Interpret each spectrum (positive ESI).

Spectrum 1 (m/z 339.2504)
339.2501 / 1.000 <C18H36NaO4+ precursor>, 99.0442 / 0.101 <C5H7O2+>, 79.0366 / 0.059, 50.9840 / 0.054 <CNaO+>, 58.9689 / 0.052
Call: Likely formula C18H36O4 ([M+Na]+, ion C18H36NaO4+). Elutes at 270 s.
Ranked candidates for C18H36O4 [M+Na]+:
9,10-Dihydroxystearic acid, CCCCCCCCC(O)C(O)CCCCCCCC(=O)O 0.36
other 0.64

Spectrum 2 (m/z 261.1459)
261.1476 / 1.000 <C14H22NaO3+ precursor>, 59.0496 / 0.965 <C3H7O+>, 141.0550 / 0.646 <C7H9O3+ (loss of C7H13Na)>, 103.0754 / 0.445 <C5H11O2+ (loss of C9H11NaO)>, 84.9599 / 0.296, 81.0338 / 0.259 <C5H5O+ (loss of C9H17NaO2)>, 127.0388 / 0.252 <C6H7O3+ (loss of C8H15Na)>, 109.0284 / 0.237 <C6H5O2+ (loss of C8H17NaO)>
111.0445 / 0.225 <C6H7O2+ (loss of C8H15NaO)>, 185.0809 / 0.114
Call: Best ion formula, uncertain: C14H22NaO3+. This ion alone may not settle the call. Elutes at 319 s.

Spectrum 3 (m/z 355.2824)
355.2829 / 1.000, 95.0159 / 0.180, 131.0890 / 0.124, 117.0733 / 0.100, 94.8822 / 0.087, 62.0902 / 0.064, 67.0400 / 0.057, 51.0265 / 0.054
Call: Best ion formula, uncertain: C19H40NaO4+. This ion alone may not settle the call. Elutes at 433 s.

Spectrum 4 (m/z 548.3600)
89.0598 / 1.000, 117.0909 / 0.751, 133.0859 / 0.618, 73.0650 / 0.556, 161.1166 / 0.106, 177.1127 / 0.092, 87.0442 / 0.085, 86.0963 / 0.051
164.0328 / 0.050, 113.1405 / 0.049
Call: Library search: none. Formula: undetermined. Fragments with one fitting formula: 133.0859 C6H13O3+, 117.0909 C6H13O2+, 89.0598 C4H9O2+, 87.0442 C4H7O2+, 86.0963 C5H12N+, 73.0650 C4H9O+. Possible markers: 133.0859 (polyethylene glycol unit), 89.0598 (polyethylene glycol unit). Elutes at 204 s.

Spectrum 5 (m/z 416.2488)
117.0546 / 1.000 <C5H9O3+>, 89.0597 / 0.361 <C4H9O2+>, 133.0862 / 0.235 <C6H13O3+>, 59.0496 / 0.204 <C3H7O+>, 161.0814 / 0.122 <C7H13O4+>, 86.0967 / 0.061, 87.0440 / 0.054 <C4H7O2+>, 70.0655 / 0.048
406.3486 / 0.046, 312.8114 / 0.036
Call: [M+NH4]+ of C17H34O10; best candidate, uncertain: COC(=O)COCCOCCOCCOCCOCCOCCOCCO. Likely class: Carboxylic acids and derivatives. Elutes at 172 s.
Ranked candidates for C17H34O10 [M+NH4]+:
COC(=O)COCCOCCOCCOCCOCCOCCOCCO 0.70
O=C(O)CCOCCOCCOCCOCCOCCOCCOCCO 0.04
other 0.26

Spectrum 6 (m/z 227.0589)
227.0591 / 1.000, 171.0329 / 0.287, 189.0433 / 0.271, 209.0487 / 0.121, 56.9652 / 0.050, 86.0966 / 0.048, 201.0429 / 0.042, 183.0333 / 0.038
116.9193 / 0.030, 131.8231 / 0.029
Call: Likely metal adduct ion. Elutes at 195 s.

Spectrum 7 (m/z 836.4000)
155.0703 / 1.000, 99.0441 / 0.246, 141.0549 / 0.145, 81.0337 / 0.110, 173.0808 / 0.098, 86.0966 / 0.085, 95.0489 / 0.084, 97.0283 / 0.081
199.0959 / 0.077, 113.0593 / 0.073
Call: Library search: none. Formula: undetermined. Fragments with one fitting formula: 173.0808 C8H13O4+, 155.0703 C8H11O3+, 141.0549 C7H9O3+, 113.0593 C6H9O2+, 99.0441 C5H7O2+, 97.0283 C5H5O2+, 95.0489 C6H7O+, 86.0966 C5H12N+, 81.0337 C5H5O+. Elutes at 310 s.

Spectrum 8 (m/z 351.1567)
147.0441 / 1.000 <C9H7O2+>, 351.1577 / 0.318 <C20H24NaO4+ precursor>, 90.9767 / 0.087, 120.0177 / 0.071, 333.2047 / 0.063, 71.9129 / 0.057, 63.9744 / 0.049
Call: Best ion formula, uncertain: C20H24NaO4+. Elutes at 241 s.

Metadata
Organism or sample type: Homo sapiens
Acquired on: Q Exactive
Time: 10:00 h
Material: saliva
Extract: 80% methanol
Data set: SEED - Saliva Dataset
